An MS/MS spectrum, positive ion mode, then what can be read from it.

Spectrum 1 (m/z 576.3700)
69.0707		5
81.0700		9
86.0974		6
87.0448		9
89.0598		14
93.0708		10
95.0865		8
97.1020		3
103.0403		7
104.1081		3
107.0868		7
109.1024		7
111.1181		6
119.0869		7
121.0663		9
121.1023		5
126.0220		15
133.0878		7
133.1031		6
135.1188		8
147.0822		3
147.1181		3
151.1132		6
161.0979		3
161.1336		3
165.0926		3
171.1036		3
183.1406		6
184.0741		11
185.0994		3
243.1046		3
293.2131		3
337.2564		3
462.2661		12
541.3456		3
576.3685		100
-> Small ions: 161.1336 C12H17+, 104.1081 C5H14NO+, 97.1020 C7H13+, 95.0865 C7H11+, 93.0708 C7H9+, 89.0598 C4H9O2+, 87.0448 C4H7O2+, 86.0974 C5H12N+, 81.0700 C6H9+, 69.0707 C5H9+. Retention time: 269 s.

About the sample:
Organism: Mus musculus
Mass spectrometer: Q Exactive
Method: RPLC positive mode Q Exactive
Material: feces
Genotype: Ldlr knockout
Health: obstructive sleep apnea model
Treatment: intermittent hypoxia and hypercapnia
Medium: high-fat diet
Time: age 12 weeks
Dataset: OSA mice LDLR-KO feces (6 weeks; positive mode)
